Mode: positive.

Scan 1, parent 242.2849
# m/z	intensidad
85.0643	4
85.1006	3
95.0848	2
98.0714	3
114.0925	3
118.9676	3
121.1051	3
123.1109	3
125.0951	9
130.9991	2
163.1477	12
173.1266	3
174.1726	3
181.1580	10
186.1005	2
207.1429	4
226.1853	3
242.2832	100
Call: Ion formula C16H36N+; adduct and structure open. A better scan would help confirm this. RT = 420 s

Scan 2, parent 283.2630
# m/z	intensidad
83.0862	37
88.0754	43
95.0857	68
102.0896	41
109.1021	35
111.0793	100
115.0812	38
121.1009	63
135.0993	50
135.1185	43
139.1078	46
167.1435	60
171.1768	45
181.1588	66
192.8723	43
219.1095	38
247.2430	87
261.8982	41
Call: Losses from the precursor: 2 H2O to 247.2430. Ion formula C18H35O2+; adduct and structure open. RT = 423 s

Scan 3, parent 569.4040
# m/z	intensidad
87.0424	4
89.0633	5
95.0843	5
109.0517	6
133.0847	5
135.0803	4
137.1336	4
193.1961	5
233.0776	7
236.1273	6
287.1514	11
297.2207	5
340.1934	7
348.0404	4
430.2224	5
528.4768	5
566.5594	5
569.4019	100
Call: Ion formula probably C30H58NaO8+. A better scan would help confirm this. RT = 423 s

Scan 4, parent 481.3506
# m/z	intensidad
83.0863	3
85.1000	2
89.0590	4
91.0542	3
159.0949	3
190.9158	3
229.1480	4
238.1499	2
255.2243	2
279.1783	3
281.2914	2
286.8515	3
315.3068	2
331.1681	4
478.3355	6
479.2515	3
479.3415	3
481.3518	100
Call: Fragments with one fitting formula: 91.0542 C7H7+, 89.0590 C4H9O2+, 83.0863 C6H11+. Often a marker: 91.0542 (benzyl or tropylium), 89.0590 (polyethylene glycol unit); isomers are possible. RT = 423 s

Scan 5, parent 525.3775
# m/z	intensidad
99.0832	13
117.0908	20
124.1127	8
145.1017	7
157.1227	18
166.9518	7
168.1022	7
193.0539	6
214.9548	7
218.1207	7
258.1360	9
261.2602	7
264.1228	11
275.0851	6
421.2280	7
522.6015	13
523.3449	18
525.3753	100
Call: Fragments with one fitting formula: 157.1227 C9H17O2+, 145.1017 C11H13+, 124.1127 C8H14N+. RT = 424 s

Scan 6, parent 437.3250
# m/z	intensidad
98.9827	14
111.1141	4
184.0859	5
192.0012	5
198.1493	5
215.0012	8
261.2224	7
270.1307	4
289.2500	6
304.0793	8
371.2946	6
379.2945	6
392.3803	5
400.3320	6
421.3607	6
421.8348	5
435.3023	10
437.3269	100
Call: Ion formula probably C24H46NaO5+. Another ion of the same compound would help confirm this. RT = 425 s

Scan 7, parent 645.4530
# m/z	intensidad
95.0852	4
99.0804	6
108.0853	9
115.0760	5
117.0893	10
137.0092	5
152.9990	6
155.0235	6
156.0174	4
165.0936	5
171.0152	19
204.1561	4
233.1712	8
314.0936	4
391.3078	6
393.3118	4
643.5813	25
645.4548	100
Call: Ion formula probably C33H66NaO10+. Another ion of the same compound would help confirm this. RT = 433 s

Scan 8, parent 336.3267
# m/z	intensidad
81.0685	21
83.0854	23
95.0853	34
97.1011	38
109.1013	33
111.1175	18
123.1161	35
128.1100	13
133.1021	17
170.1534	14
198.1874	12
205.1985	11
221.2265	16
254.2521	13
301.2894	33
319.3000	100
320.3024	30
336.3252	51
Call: Losses from the precursor: NH3 to 319.3000, H2O + NH3 to 301.2894. Tentatively the lipid FA 22:2 amide (C22H41NO, [M+H]+). RT = 441 s

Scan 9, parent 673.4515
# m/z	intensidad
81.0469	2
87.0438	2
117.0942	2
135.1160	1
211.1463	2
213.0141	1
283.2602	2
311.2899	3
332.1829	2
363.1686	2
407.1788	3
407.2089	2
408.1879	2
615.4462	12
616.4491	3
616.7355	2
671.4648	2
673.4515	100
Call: Fragments with one fitting formula: 135.1160 C10H15+, 87.0438 C4H7O2+. RT = 447 s

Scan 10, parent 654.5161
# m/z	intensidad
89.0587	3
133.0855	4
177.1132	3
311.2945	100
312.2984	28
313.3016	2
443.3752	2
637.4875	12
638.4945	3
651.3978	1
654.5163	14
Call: Losses from the precursor: NH3 to 637.4875. Likely CCCCCCCCCCCCCCCCCC(=O)OCCOCCOCCOCCOCCOCCOCCOCCO or a close isomer (C34H68O10, [M+NH4]+). RT = 455 s.
Chance of each structure for C34H68O10 [M+NH4]+: CCCCCCCCCCCCCCCCCC(=O)OCCOCCOCCOCCOCCOCCOCCOCCO (0.73) | none of these (0.27)

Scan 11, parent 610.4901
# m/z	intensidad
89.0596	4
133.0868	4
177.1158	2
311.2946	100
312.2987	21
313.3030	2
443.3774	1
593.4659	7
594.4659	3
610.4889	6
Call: [M+NH4]+ of C32H64O9; a weak lead is CCCCCCCCCCCCCCCCCC(=O)OCCOCCOCCOCCOCCOCCOCCO or something close to it. RT = 456 s.
Chance of each structure for C32H64O9 [M+NH4]+: CCCCCCCCCCCCCCCCCC(=O)OCCOCCOCCOCCOCCOCCOCCO (0.58) | none of these (0.42)

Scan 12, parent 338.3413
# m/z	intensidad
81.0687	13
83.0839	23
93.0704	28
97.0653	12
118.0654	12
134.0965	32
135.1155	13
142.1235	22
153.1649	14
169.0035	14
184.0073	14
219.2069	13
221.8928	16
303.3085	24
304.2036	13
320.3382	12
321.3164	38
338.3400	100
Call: Ion formula probably C22H44NO+. RT = 462 s

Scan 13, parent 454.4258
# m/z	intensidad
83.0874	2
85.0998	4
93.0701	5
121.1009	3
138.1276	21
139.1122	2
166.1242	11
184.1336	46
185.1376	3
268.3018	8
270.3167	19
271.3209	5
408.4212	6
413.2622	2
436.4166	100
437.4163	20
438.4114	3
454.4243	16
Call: Losses from the precursor: H2O to 436.4166. [M+H]+ of C28H55NO3; a weak lead is 10-(octadecylamino)-10-oxodecanoic acid, CCCCCCCCCCCCCCCCCCNC(=O)CCCCCCCCC(=O)O or something close to it. RT = 471 s.
Chance of each structure for C28H55NO3 [M+H]+: 10-(octadecylamino)-10-oxodecanoic acid, CCCCCCCCCCCCCCCCCCNC(=O)CCCCCCCCC(=O)O (0.66) | none of these (0.34)

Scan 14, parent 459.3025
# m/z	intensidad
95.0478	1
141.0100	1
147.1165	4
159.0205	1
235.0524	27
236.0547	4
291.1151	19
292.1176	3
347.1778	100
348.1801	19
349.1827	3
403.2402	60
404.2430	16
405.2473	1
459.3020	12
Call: Losses from the precursor: C4H8 to 403.2402. C28H44O3P+; most likely C28H43O3P as [M+H]+. No structure assigned. RT = 474 s.
Chance of each structure for C28H43O3P [M+H]+: bis(2,4-ditert-butylphenyl) hydrogen phosphite, CC(C)(C)c1ccc(OP(O)Oc2ccc(C(C)(C)C)cc2C(C)(C)C)c(C(C)(C)C)c1 (0.49) | bis(3,5-ditert-butylphenyl) hydrogen phosphite, CC(C)(C)c1cc(OP(O)Oc2cc(C(C)(C)C)cc(C(C)(C)C)c2)cc(C(C)(C)C)c1 (0.03) | bis(3,4-ditert-butylphenyl) hydrogen phosphite, CC(C)(C)c1ccc(OP(O)Oc2ccc(C(C)(C)C)c(C(C)(C)C)c2)cc1C(C)(C)C (0.03) | none of these (0.45)

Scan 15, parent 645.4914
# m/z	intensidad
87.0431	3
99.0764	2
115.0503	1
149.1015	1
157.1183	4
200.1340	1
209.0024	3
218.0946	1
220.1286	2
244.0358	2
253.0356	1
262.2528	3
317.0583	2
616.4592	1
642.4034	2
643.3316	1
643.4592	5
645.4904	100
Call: Ion formula probably C34H70NaO9+. Another ion of the same compound would help confirm this. RT = 480 s

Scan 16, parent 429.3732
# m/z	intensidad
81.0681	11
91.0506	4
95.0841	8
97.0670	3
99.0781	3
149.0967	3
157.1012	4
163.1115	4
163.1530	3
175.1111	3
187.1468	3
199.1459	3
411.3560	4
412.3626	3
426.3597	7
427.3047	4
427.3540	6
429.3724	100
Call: Ion formula C29H49O2+; adduct and structure open. A better scan would help confirm this. RT = 483 s

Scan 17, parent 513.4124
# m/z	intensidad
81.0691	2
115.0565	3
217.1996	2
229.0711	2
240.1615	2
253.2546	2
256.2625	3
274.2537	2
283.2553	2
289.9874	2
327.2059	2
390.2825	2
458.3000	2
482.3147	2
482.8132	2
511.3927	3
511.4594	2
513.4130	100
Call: Ion formula probably C28H58NaO6+. Another ion of the same compound would help confirm this. RT = 484 s

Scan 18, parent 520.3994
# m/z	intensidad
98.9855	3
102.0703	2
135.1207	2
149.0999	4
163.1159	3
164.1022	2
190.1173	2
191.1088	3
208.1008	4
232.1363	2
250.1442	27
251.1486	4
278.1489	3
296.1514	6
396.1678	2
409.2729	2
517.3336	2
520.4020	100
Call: Ion formula probably C31H54NO5+. RT = 488 s

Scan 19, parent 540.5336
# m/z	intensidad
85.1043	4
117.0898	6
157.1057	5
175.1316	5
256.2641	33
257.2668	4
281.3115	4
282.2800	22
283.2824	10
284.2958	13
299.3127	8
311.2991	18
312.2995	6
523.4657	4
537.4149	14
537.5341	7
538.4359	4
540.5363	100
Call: Ion formula probably C34H70NO3+. RT = 489 s

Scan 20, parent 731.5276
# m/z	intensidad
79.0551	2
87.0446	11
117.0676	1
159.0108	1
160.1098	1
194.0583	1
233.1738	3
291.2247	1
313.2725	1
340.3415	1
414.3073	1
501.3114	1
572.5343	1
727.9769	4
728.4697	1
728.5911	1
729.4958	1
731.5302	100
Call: Ion formula probably C38H76NaO11+. Another ion of the same compound would help confirm this. RT = 490 s

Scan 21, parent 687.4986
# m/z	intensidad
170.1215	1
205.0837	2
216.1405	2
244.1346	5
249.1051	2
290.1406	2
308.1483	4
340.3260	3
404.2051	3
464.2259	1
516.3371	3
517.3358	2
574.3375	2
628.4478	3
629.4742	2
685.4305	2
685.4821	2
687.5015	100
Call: Ion formula probably C36H72NaO10+. A better scan would help confirm this. RT = 493 s

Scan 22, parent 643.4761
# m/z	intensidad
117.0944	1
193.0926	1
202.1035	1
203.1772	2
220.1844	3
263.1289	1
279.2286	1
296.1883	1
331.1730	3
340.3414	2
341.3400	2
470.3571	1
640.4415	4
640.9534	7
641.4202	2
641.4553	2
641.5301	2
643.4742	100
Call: Ion formula C34H68NaO9+; adduct and structure open. A better scan would help confirm this. RT = 494 s

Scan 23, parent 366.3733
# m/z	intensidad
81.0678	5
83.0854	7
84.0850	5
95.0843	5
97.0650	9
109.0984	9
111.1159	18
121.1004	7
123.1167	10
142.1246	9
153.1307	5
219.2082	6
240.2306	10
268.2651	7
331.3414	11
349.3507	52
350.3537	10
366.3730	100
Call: Ion formula probably C24H48NO+. RT = 511 s

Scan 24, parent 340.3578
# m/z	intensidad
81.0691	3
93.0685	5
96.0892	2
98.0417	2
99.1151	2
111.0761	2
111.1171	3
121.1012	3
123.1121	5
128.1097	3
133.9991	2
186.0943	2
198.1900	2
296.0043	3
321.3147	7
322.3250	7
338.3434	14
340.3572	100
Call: Ion formula probably C22H46NO+. RT = 514 s

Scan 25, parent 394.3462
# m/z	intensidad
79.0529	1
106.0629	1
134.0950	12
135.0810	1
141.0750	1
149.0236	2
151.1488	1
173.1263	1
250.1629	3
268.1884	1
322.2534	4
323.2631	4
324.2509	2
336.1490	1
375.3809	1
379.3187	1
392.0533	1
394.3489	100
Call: Ion formula C28H44N+; adduct and structure open. RT = 514 s

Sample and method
MS platform: maXis
Method: RP C18 LC-MS/MS positive, maXis qTOF
Run type: blank
Data set: AMG 500 antibiotics 09222016
MassIVE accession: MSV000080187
